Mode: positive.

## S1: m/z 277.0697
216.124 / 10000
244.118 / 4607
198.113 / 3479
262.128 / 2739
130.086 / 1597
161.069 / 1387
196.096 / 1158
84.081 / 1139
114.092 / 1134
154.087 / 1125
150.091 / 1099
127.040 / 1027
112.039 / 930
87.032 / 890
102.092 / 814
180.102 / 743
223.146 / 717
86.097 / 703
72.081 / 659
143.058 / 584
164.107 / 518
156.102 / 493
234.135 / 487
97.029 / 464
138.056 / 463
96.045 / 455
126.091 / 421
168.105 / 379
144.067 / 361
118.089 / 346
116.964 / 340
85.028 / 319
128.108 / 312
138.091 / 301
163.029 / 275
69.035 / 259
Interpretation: By mass alone: 130.086 C6H12NO2+, 112.039 C5H6NO2+, 86.097 C5H12N+, 84.081 C5H10N+. No formula scored well. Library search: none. It comes off at 0.3 min.

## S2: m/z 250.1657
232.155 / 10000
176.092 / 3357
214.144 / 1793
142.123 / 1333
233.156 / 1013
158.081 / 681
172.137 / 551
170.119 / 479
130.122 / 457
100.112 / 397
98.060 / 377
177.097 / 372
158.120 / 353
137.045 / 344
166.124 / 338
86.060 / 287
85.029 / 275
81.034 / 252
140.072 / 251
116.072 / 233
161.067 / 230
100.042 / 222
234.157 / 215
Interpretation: Precursor loses H2O to 232.155, 2 H2O to 214.144. No formula scored well. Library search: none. It comes off at 0.4 min.

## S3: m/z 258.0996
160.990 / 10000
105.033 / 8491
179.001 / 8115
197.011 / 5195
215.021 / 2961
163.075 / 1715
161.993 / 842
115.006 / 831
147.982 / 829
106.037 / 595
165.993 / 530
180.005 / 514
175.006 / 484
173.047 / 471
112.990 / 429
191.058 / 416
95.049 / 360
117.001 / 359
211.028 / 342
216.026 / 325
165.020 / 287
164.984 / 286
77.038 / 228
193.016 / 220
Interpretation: Reads as calcium adduct ion (CaC10H20NO4+). Confidence 0.52. It comes off at 4.6 min.

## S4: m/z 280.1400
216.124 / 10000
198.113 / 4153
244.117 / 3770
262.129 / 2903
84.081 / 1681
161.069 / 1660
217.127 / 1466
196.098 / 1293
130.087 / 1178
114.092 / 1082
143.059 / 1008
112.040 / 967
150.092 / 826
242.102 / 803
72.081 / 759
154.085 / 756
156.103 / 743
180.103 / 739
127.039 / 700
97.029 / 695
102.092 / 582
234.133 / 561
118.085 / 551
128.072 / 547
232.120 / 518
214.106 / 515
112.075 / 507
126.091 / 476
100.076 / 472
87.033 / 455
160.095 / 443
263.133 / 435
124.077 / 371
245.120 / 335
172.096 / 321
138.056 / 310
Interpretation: Precursor loses H2O to 262.129, CH2O2 + H2O to 216.124. By mass alone: 118.085 C5H12NO2+, 114.092 C6H12NO+, 112.075 C6H10NO+, 84.081 C5H10N+, 72.081 C4H10N+. No formula scored well. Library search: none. It comes off at 0.3 min.

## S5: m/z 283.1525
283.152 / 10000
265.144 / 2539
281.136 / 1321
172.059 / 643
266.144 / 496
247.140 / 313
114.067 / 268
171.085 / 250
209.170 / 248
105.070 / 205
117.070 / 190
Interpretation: Tentative composition C15H23O5+. This spectrum alone may not be enough to confirm it. Confidence 0.74. It comes off at 2.9 min.
Annotated peaks: 105.070: C8H9+ | 117.070: C9H9+ | 265.144: C15H21O4+ | 283.152: precursor

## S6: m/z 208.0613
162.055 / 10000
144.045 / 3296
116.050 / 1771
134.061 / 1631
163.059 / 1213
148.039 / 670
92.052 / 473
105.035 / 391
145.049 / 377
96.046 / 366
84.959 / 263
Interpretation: Precursor loses CH2O2 to 162.055, CH2O2 + H2O to 144.045, C2H2O3 to 134.061. No formula scored well. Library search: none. It comes off at 1.8 min.

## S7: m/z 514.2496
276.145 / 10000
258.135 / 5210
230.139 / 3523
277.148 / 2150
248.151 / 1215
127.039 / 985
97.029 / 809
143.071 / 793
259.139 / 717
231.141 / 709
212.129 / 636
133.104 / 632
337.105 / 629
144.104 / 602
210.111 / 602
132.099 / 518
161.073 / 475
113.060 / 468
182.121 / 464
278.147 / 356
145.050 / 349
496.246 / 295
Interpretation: By mass alone: 143.071 C7H11O3+, 127.039 C6H7O3+, 97.029 C5H5O2+. No formula scored well. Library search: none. It comes off at 0.6 min.

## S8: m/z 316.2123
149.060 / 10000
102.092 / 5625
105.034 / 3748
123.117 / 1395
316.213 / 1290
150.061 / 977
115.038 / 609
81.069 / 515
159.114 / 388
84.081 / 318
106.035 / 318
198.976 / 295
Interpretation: Tentatively the lipid CAR 9:1;O (C16H29NO5, [M+H]+). A better scan would help confirm this. Confidence 0.56. It comes off at 2.5 min.
Annotated peaks: 81.069: C6H9+ | 102.092: C5H12NO+ | 105.034: C7H5O+ | 115.038: C5H7O3+ | 123.117: C9H15+ | 149.060: C9H9O2+ | 316.213: precursor

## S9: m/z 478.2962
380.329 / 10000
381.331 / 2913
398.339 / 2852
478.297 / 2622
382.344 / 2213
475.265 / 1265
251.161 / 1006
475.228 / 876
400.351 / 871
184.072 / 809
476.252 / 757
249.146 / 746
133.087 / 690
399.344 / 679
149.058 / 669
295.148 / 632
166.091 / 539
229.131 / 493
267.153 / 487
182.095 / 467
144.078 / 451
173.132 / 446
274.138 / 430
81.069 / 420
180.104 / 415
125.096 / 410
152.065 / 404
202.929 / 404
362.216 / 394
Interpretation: Tentative composition C27H44NO4S+. Confidence 0.63. It comes off at 4.4 min.
Annotated peaks: 81.069: C6H9+ | 125.096: C8H13O+ | 173.132: C13H17+ | 180.104: C7H18NO2S+ | 380.329: C27H42N+ | 382.344: C27H44N+ | 398.339: C27H44NO+ | 478.297: precursor

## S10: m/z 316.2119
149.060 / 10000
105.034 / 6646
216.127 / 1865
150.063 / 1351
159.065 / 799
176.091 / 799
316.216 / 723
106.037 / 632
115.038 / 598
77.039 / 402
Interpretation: Tentative composition C16H30NO5+. A better scan would help confirm this. Confidence 0.59. It comes off at 1.5 min.
Annotated peaks: 77.039: C6H5+ | 105.034: C7H5O+ | 115.038: C5H7O3+ | 149.060: C9H9O2+ | 159.065: C7H11O4+ | 176.091: C7H14NO4+

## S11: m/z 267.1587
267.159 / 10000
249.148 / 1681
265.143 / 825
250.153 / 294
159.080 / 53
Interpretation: Ion C15H23O4+, likely [M+H]+ of C15H22O4; structure open. Confidence 0.88. It comes off at 3.4 min.
Annotated peaks: 249.148: C15H21O3+ | 267.159: precursor

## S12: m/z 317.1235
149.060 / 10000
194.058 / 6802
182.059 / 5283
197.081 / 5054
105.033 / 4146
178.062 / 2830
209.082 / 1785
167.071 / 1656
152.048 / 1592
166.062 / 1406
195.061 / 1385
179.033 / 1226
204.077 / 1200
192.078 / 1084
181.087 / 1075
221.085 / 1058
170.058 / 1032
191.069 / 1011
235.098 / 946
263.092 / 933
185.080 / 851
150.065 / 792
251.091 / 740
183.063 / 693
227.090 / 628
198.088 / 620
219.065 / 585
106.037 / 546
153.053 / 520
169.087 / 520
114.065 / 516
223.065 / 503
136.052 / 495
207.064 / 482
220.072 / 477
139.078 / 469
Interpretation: Tentative composition C14H21O8+. A better scan would help confirm this. Confidence 0.68. It comes off at 2.6 min.
Annotated peaks: 105.033: C7H5O+ | 149.060: C9H9O2+ | 166.062: C9H10O3+• | 170.058: C8H10O4+• | 178.062: C10H10O3+• | 185.080: C9H13O4+ | 191.069: C11H11O3+ | 192.078: C11H12O3+• | 194.058: C10H10O4+• | 197.081: C10H13O4+ | 204.077: C12H12O3+• | 219.065: C12H11O4+ | 227.090: C11H15O5+ | 251.091: C13H15O5+ | 263.092: C14H15O5+

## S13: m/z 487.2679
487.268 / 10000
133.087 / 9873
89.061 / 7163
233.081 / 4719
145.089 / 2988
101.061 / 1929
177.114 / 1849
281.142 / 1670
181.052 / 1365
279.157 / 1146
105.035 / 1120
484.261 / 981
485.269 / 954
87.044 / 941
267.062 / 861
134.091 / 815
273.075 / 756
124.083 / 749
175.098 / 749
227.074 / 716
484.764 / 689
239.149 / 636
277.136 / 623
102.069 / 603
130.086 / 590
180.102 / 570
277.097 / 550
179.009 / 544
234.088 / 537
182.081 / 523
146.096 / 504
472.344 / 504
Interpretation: By mass alone: 146.096 C10H12N+, 87.044 C4H7O2+. No formula scored well. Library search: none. It comes off at 3.7 min.

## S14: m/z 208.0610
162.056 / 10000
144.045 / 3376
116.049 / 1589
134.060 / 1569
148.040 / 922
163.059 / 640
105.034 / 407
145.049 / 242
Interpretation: Precursor loses CH2O2 to 162.056, CH2O2 + H2O to 144.045, C2H2O3 to 134.060. By mass alone: 116.049 C8H6N+. No formula scored well. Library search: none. It comes off at 1.8 min.

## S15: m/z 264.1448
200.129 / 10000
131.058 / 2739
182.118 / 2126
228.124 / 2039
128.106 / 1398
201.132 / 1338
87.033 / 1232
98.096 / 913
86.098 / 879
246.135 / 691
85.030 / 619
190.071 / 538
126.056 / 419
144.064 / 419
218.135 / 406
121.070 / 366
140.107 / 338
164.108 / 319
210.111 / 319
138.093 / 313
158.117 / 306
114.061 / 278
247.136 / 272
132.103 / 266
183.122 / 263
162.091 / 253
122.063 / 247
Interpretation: Precursor loses 2 H2O to 228.124, CH2O2 + H2O to 200.129. By mass alone: 98.096 C6H12N+. No formula scored well. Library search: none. It comes off at 0.4 min.

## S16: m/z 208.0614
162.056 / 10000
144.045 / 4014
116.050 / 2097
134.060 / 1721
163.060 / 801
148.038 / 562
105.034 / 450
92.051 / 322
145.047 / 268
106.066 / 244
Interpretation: Precursor loses CH2O2 to 162.056, CH2O2 + H2O to 144.045. By mass alone: 116.050 C8H6N+. No formula scored well. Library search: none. It comes off at 1.8 min.

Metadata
Organism: Homo sapiens
Instrument: maXis
Treatment: after probiotic supplement
Clinical group: pregnant
Material: rectal swab
Method: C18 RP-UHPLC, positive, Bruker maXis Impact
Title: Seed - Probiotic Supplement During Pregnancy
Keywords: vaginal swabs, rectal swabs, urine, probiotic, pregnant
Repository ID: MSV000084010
